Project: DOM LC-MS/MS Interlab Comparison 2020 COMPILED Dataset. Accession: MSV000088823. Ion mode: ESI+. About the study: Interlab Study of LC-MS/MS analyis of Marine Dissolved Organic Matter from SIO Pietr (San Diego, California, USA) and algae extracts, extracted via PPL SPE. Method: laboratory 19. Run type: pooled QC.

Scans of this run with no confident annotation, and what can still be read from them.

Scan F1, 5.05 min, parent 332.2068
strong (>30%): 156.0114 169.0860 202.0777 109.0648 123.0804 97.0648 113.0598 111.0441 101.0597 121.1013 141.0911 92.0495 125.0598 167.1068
By mass alone: 169.0860 C9H13O3+, 167.1068 C10H15O2+, 141.0911 C8H13O2+, 125.0598 C7H9O2+, 113.0598 C6H9O2+, 111.0441 C6H7O2+, 109.0648 C7H9O+, 101.0597 C5H9O2+, 97.0648 C6H9O+, 92.0495 C6H6N+.

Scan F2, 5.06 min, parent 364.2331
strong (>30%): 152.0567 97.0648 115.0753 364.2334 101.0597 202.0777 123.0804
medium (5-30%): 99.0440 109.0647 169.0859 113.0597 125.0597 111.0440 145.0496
Ion formula probably C17H34NO7+. This spectrum alone may not be enough to confirm it. Confidence 0.56.
Fragment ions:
  364.2334 = C17H34NO7+ (precursor)
  169.0859 = C9H13O3+ (loss of C8H21NO4)
  145.0496 = C6H9O4+
  125.0597 = C7H9O2+
  115.0753 = C6H11O2+
  113.0597 = C6H9O2+
  111.0440 = C6H7O2+
  109.0647 = C7H9O+
  101.0597 = C5H9O2+
  99.0440 = C5H7O2+
  97.0648 = C6H9O+

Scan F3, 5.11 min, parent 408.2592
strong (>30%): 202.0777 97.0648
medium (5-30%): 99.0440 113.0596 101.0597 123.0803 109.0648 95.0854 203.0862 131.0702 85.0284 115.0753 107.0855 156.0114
Ion C19H38NO8+, likely [M+NH4]+ of C19H34O8; structure open. Confidence 0.92.
Fragment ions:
  203.0862 = C16H11+
  131.0702 = C6H11O3+
  115.0753 = C6H11O2+
  113.0596 = C6H9O2+
  109.0648 = C7H9O+
  107.0855 = C8H11+
  101.0597 = C5H9O2+
  99.0440 = C5H7O2+
  97.0648 = C6H9O+
  95.0854 = C7H11+
  85.0284 = C4H5O2+

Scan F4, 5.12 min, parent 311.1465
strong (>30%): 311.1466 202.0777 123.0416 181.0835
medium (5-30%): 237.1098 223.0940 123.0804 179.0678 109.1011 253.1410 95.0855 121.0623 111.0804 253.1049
Ion formula probably C14H24NaO6+. Confidence 0.65.
Fragment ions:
  311.1466 = C14H24NaO6+ (precursor)
  253.1410 = C12H22NaO4+ (loss of C2H2O2)
  253.1049 = C11H18NaO5+ (loss of C3H6O)
  237.1098 = C11H18NaO4+ (loss of C3H6O2)
  223.0940 = C10H16NaO4+ (loss of C4H8O2)
  181.0835 = C8H14NaO3+ (loss of C6H10O3)
  179.0678 = C8H12NaO3+ (loss of C6H12O3)
  121.0623 = C6H10NaO+ (loss of C8H14O5)
  111.0804 = C7H11O+
  109.1011 = C8H13+
  95.0855 = C7H11+

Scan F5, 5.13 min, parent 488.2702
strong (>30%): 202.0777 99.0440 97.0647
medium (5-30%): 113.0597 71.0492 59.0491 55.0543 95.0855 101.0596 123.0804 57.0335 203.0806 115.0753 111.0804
Ion C20H42NO12+, likely [M+NH4]+ of C20H38O12; structure open. Confidence 0.76.
Fragment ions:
  115.0753 = C6H11O2+
  113.0597 = C6H9O2+
  111.0804 = C7H11O+
  101.0596 = C5H9O2+
  99.0440 = C5H7O2+
  97.0647 = C6H9O+
  95.0855 = C7H11+
  71.0492 = C4H7O+
  59.0491 = C3H7O+
  57.0335 = C3H5O+
  55.0543 = C4H7+

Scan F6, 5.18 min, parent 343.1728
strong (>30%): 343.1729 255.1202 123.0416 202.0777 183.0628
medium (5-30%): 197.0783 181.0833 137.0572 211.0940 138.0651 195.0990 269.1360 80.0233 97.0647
Ion formula probably C15H28NaO7+. Confidence 0.59.
Fragment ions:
  343.1729 = C15H28NaO7+ (precursor)
  269.1360 = C12H22NaO5+ (loss of C3H6O2)
  255.1202 = C11H20NaO5+ (loss of C4H8O2)
  211.0940 = C9H16NaO4+ (loss of C6H12O3)
  197.0783 = C8H14NaO4+ (loss of C7H14O3)
  195.0990 = C9H16NaO3+ (loss of C6H12O4)
  183.0628 = C7H12NaO4+ (loss of C8H16O3)
  181.0833 = C8H14NaO3+ (loss of C7H14O4)
  137.0572 = C6H10NaO2+
  97.0647 = C6H9O+

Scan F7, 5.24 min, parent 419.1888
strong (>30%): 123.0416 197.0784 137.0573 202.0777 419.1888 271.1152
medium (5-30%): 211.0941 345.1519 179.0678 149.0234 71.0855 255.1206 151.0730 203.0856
Ion C17H32NaO10+, likely [M+Na]+ of C17H32O10; structure open. This ion alone may not settle the call. Confidence 0.72.
Fragment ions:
  419.1888 = C17H32NaO10+ (precursor)
  345.1519 = C14H26NaO8+ (loss of C3H6O2)
  271.1152 = C11H20NaO6+ (loss of C6H12O4)
  255.1206 = C11H20NaO5+ (loss of C6H12O5)
  211.0941 = C9H16NaO4+
  203.0856 = C16H11+
  197.0784 = C8H14NaO4+
  179.0678 = C8H12NaO3+
  151.0730 = C7H12NaO2+
  149.0234 = C8H5O3+
  137.0573 = C6H10NaO2+
  71.0855 = C5H11+

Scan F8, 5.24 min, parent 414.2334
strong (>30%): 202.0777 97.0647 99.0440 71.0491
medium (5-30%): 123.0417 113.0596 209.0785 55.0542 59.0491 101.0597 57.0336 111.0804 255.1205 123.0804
Ion C17H36NO10+, likely [M+NH4]+ of C17H32O10; structure open. Confidence 0.75.
Fragment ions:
  113.0596 = C6H9O2+
  111.0804 = C7H11O+
  101.0597 = C5H9O2+
  99.0440 = C5H7O2+
  97.0647 = C6H9O+
  71.0491 = C4H7O+
  59.0491 = C3H7O+
  57.0336 = C3H5O+
  55.0542 = C4H7+

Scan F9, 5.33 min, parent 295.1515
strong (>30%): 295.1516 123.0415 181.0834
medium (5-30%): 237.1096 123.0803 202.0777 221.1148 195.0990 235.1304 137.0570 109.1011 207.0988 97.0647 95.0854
Ion C14H24NaO5+, likely [M+Na]+ of C14H24O5; structure open. Confidence 0.73.
Fragment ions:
  295.1516 = C14H24NaO5+ (precursor)
  237.1096 = C11H18NaO4+ (loss of C3H6O)
  235.1304 = C12H20NaO3+ (loss of C2H4O2)
  221.1148 = C11H18NaO3+ (loss of C3H6O2)
  207.0988 = C10H16NaO3+ (loss of C4H8O2)
  195.0990 = C9H16NaO3+ (loss of C5H8O2)
  181.0834 = C8H14NaO3+ (loss of C6H10O2)
  137.0570 = C6H10NaO2+ (loss of C8H14O3)
  109.1011 = C8H13+ (loss of C6H11NaO5)
  97.0647 = C6H9O+ (loss of C8H15NaO4)
  95.0854 = C7H11+

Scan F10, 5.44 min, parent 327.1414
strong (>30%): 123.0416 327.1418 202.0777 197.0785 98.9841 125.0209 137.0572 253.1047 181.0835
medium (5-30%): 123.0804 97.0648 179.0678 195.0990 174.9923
Ion C14H24NaO7+, likely [M+Na]+ of C14H24O7; structure open. Confidence 0.76.
Fragment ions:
  327.1418 = C14H24NaO7+ (precursor)
  253.1047 = C11H18NaO5+ (loss of C3H6O2)
  197.0785 = C8H14NaO4+ (loss of C6H10O3)
  195.0990 = C9H16NaO3+ (loss of C5H8O4)
  181.0835 = C8H14NaO3+ (loss of C6H10O4)
  179.0678 = C8H12NaO3+ (loss of C6H12O4)
  137.0572 = C6H10NaO2+ (loss of C8H14O5)
  125.0209 = C4H6NaO3+
  97.0648 = C6H9O+

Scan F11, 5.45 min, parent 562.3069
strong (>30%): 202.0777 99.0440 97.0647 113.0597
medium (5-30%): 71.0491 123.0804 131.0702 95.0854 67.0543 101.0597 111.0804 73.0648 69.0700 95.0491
By mass alone: 131.0702 C6H11O3+, 113.0597 C6H9O2+, 111.0804 C7H11O+, 101.0597 C5H9O2+, 99.0440 C5H7O2+, 97.0647 C6H9O+, 95.0854 C7H11+, 95.0491 C6H7O+, 73.0648 C4H9O+, 71.0491 C4H7O+, 69.0700 C5H9+, 67.0543 C5H7+.

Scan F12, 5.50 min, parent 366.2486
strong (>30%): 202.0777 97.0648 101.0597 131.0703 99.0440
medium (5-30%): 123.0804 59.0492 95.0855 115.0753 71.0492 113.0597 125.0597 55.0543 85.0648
Ion C17H36NO7+, likely [M+NH4]+ of C17H32O7; structure open. Confidence 0.88.
Fragment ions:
  131.0703 = C6H11O3+
  125.0597 = C7H9O2+
  115.0753 = C6H11O2+
  113.0597 = C6H9O2+
  101.0597 = C5H9O2+
  99.0440 = C5H7O2+
  97.0648 = C6H9O+
  95.0855 = C7H11+
  85.0648 = C5H9O+
  71.0492 = C4H7O+
  59.0492 = C3H7O+
  55.0543 = C4H7+

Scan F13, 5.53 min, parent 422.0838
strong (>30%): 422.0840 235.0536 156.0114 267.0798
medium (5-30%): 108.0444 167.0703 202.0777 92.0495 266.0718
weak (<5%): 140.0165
Ion C18H20N3O5S2+, likely [M+H]+ of C18H19N3O5S2; structure open. Likely class: Benzene and substituted derivatives. Confidence 0.77.
Fragment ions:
  422.0840 = C18H20N3O5S2+ (precursor)
  267.0798 = C12H15N2O3S+ (loss of C6H5NO2S)
  235.0536 = C11H11N2O2S+ (loss of C7H9NO3S)
  167.0703 = C9H11O3+
  156.0114 = C6H6NO2S+
  140.0165 = C6H6NOS+
  108.0444 = C6H6NO+
  92.0495 = C6H6N+

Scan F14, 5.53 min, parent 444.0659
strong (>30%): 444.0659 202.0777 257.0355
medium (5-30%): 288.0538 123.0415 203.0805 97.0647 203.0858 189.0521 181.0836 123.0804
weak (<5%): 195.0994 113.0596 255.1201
Ion C18H19N3NaO5S2+, likely [M+Na]+ of C18H19N3O5S2; structure open. This ion alone may not settle the call. Confidence 0.72.
Fragment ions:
  444.0659 = C18H19N3NaO5S2+ (precursor)
  288.0538 = C12H13N2NaO3S+•
  257.0355 = C11H10N2NaO2S+ (loss of C7H9NO3S)
  255.1201 = C17H19S+ (loss of CN3NaO5S)
  113.0596 = C6H9O2+
  97.0647 = C6H9O+

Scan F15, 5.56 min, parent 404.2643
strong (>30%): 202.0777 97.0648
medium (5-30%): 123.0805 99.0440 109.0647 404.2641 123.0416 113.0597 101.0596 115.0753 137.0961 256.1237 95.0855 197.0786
Ion formula probably C20H38NO7+. Confidence 0.65.
Fragment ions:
  404.2641 = C20H38NO7+ (precursor)
  115.0753 = C6H11O2+
  113.0597 = C6H9O2+
  109.0647 = C7H9O+
  101.0596 = C5H9O2+
  99.0440 = C5H7O2+
  97.0648 = C6H9O+
  95.0855 = C7H11+

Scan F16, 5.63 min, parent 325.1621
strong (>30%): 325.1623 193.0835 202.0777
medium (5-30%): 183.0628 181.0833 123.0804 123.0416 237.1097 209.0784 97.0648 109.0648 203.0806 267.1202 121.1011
Ion formula probably C15H26NaO6+. Confidence 0.61.
Fragment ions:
  325.1623 = C15H26NaO6+ (precursor)
  267.1202 = C12H20NaO5+ (loss of C3H6O)
  237.1097 = C11H18NaO4+ (loss of C4H8O2)
  209.0784 = C9H14NaO4+ (loss of C6H12O2)
  193.0835 = C9H14NaO3+ (loss of C6H12O3)
  183.0628 = C7H12NaO4+ (loss of C8H14O2)
  181.0833 = C8H14NaO3+ (loss of C7H12O3)
  109.0648 = C7H9O+
  97.0648 = C6H9O+

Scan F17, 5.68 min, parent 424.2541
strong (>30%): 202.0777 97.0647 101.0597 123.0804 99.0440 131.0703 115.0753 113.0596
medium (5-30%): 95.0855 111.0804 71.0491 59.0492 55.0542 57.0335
By mass alone: 131.0703 C6H11O3+, 115.0753 C6H11O2+, 113.0596 C6H9O2+, 111.0804 C7H11O+, 101.0597 C5H9O2+, 99.0440 C5H7O2+, 97.0647 C6H9O+, 95.0855 C7H11+, 71.0491 C4H7O+, 59.0492 C3H7O+, 57.0335 C3H5O+, 55.0542 C4H7+.

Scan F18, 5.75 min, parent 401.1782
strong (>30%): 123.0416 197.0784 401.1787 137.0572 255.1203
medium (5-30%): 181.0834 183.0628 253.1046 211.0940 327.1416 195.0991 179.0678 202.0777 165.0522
Ion C17H30NaO9+, likely [M+Na]+ of C17H30O9; structure open. Confidence 0.85.
Fragment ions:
  401.1787 = C17H30NaO9+ (precursor)
  327.1416 = C14H24NaO7+ (loss of C3H6O2)
  255.1203 = C11H20NaO5+ (loss of C6H10O4)
  253.1046 = C11H18NaO5+ (loss of C6H12O4)
  211.0940 = C9H16NaO4+ (loss of C8H14O5)
  197.0784 = C8H14NaO4+
  195.0991 = C9H16NaO3+
  183.0628 = C7H12NaO4+
  181.0834 = C8H14NaO3+
  179.0678 = C8H12NaO3+
  165.0522 = C7H10NaO3+
  137.0572 = C6H10NaO2+

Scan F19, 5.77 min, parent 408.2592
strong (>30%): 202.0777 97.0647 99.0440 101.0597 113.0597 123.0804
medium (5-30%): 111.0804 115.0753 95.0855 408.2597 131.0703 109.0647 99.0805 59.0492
Ion C19H38NO8+, likely [M+NH4]+ of C19H34O8; structure open. Confidence 0.94.
Fragment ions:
  408.2597 = C19H38NO8+ (precursor)
  131.0703 = C6H11O3+
  115.0753 = C6H11O2+
  113.0597 = C6H9O2+
  111.0804 = C7H11O+
  109.0647 = C7H9O+
  101.0597 = C5H9O2+
  99.0805 = C6H11O+
  99.0440 = C5H7O2+
  97.0647 = C6H9O+
  95.0855 = C7H11+
  59.0492 = C3H7O+

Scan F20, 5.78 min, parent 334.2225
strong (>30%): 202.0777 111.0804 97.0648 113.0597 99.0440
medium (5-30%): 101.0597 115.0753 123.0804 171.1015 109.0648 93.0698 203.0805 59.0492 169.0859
Ion C16H32NO6+, likely [M+NH4]+ of C16H28O6; structure open. Confidence 0.82.
Fragment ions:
  171.1015 = C9H15O3+ (loss of C7H17NO3)
  169.0859 = C9H13O3+ (loss of C7H19NO3)
  115.0753 = C6H11O2+
  113.0597 = C6H9O2+
  111.0804 = C7H11O+
  109.0648 = C7H9O+
  101.0597 = C5H9O2+
  99.0440 = C5H7O2+
  97.0648 = C6H9O+
  93.0698 = C7H9+
  59.0492 = C3H7O+

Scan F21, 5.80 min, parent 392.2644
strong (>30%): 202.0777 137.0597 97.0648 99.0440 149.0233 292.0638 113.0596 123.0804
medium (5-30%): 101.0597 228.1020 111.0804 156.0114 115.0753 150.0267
Ion C19H38NO7+, likely [M+NH4]+ of C19H34O7; structure open. Confidence 0.76.
Fragment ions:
  149.0233 = C8H5O3+
  137.0597 = C8H9O2+
  115.0753 = C6H11O2+
  113.0596 = C6H9O2+
  111.0804 = C7H11O+
  101.0597 = C5H9O2+
  99.0440 = C5H7O2+
  97.0648 = C6H9O+

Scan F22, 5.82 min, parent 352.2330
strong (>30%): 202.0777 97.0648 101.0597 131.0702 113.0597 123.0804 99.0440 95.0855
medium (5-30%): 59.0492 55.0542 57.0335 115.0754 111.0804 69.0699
Ion C16H34NO7+, likely [M+NH4]+ of C16H30O7; structure open. Confidence 0.93.
Fragment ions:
  131.0702 = C6H11O3+
  115.0754 = C6H11O2+
  113.0597 = C6H9O2+
  111.0804 = C7H11O+
  101.0597 = C5H9O2+
  99.0440 = C5H7O2+
  97.0648 = C6H9O+
  95.0855 = C7H11+
  69.0699 = C5H9+
  59.0492 = C3H7O+
  57.0335 = C3H5O+
  55.0542 = C4H7+

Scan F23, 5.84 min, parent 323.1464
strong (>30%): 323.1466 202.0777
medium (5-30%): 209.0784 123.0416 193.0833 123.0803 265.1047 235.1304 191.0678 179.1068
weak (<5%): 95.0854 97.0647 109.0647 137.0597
Ion C15H24NaO6+, likely [M+Na]+ of C15H24O6; structure open. Confidence 0.77.
Fragment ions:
  323.1466 = C15H24NaO6+ (precursor)
  265.1047 = C12H18NaO5+ (loss of C3H6O)
  235.1304 = C12H20NaO3+ (loss of C3H4O3)
  209.0784 = C9H14NaO4+ (loss of C6H10O2)
  193.0833 = C9H14NaO3+ (loss of C6H10O3)
  191.0678 = C9H12NaO3+ (loss of C6H12O3)
  179.1068 = C11H15O2+ (loss of C4H9NaO4)
  137.0597 = C8H9O2+ (loss of C7H15NaO4)
  109.0647 = C7H9O+
  97.0647 = C6H9O+
  95.0854 = C7H11+

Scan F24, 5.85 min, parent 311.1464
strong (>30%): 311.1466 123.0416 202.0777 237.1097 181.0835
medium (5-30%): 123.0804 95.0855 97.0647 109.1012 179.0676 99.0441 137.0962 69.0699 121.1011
Ion formula probably C14H24NaO6+. Confidence 0.65.
Fragment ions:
  311.1466 = C14H24NaO6+ (precursor)
  237.1097 = C11H18NaO4+ (loss of C3H6O2)
  181.0835 = C8H14NaO3+ (loss of C6H10O3)
  179.0676 = C8H12NaO3+ (loss of C6H12O3)
  109.1012 = C8H13+
  99.0441 = C5H7O2+
  97.0647 = C6H9O+
  95.0855 = C7H11+
  69.0699 = C5H9+

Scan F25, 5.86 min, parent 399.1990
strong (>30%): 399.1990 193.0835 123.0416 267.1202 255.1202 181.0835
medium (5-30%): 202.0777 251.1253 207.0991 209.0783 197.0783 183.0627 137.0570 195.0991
Ion C18H32NaO8+, likely [M+Na]+ of C18H32O8; structure open. Confidence 0.85.
Fragment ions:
  399.1990 = C18H32NaO8+ (precursor)
  267.1202 = C12H20NaO5+ (loss of C6H12O3)
  255.1202 = C11H20NaO5+ (loss of C7H12O3)
  251.1253 = C12H20NaO4+ (loss of C6H12O4)
  209.0783 = C9H14NaO4+ (loss of C9H18O4)
  207.0991 = C10H16NaO3+ (loss of C8H16O5)
  197.0783 = C8H14NaO4+
  195.0991 = C9H16NaO3+
  193.0835 = C9H14NaO3+
  183.0627 = C7H12NaO4+
  181.0835 = C8H14NaO3+
  137.0570 = C6H10NaO2+

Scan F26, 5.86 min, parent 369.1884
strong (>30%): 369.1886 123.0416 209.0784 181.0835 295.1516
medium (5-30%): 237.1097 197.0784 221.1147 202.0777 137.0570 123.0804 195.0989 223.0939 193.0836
Ion C17H30NaO7+, likely [M+Na]+ of C17H30O7; structure open. Confidence 0.82.
Fragment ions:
  369.1886 = C17H30NaO7+ (precursor)
  295.1516 = C14H24NaO5+ (loss of C3H6O2)
  237.1097 = C11H18NaO4+ (loss of C6H12O3)
  223.0939 = C10H16NaO4+ (loss of C7H14O3)
  221.1147 = C11H18NaO3+ (loss of C6H12O4)
  209.0784 = C9H14NaO4+ (loss of C8H16O3)
  197.0784 = C8H14NaO4+ (loss of C9H16O3)
  195.0989 = C9H16NaO3+ (loss of C8H14O4)
  193.0836 = C9H14NaO3+ (loss of C8H16O4)
  181.0835 = C8H14NaO3+ (loss of C9H16O4)
  137.0570 = C6H10NaO2+

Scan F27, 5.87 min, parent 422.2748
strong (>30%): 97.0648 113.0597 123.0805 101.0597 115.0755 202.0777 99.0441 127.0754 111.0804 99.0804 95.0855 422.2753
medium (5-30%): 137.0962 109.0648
Ion C20H40NO8+, likely [M+NH4]+ of C20H36O8; structure open. Confidence 0.75.
Fragment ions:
  422.2753 = C20H40NO8+ (precursor)
  127.0754 = C7H11O2+
  115.0755 = C6H11O2+
  113.0597 = C6H9O2+
  111.0804 = C7H11O+
  109.0648 = C7H9O+
  101.0597 = C5H9O2+
  99.0804 = C6H11O+
  99.0441 = C5H7O2+
  97.0648 = C6H9O+
  95.0855 = C7H11+

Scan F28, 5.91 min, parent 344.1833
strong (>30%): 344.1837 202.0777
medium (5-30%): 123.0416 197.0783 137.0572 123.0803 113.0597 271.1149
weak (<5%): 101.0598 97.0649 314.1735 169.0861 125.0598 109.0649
Ion formula probably C18H27NNaO4+. This ion alone may not settle the call. Confidence 0.62.
Fragment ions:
  344.1837 = C18H27NNaO4+ (precursor)
  314.1735 = C17H25NNaO3+ (loss of CH2O)
  197.0783 = C8H14NaO4+ (loss of C10H13N)
  169.0861 = C9H13O3+ (loss of C9H14NNaO)
  137.0572 = C6H10NaO2+
  125.0598 = C7H9O2+
  113.0597 = C6H9O2+
  109.0649 = C7H9O+
  101.0598 = C5H9O2+
  97.0649 = C6H9O+

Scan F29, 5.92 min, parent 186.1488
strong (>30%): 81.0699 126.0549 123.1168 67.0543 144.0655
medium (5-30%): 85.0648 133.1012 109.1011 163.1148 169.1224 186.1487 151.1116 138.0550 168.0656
Ion C10H20NO2+, likely [M+NH4]+ of C10H16O2; structure open. Confidence 0.85.
Possible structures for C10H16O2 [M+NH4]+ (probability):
  Massoia lactone, CCCCCC1CC=CC(=O)O1 (14%)
  none of these (86%)
Fragment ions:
  186.1487 = C10H20NO2+ (precursor)
  169.1224 = C10H17O2+ (loss of NH3)
  151.1116 = C10H15O+ (loss of H2O + NH3)
  133.1012 = C10H13+ (loss of 2 H2O + NH3)
  109.1011 = C8H13+ (loss of C2H7NO2)
  85.0648 = C5H9O+ (loss of C5H11NO)
  81.0699 = C6H9+ (loss of C4H11NO2)
  67.0543 = C5H7+ (loss of C5H13NO2)
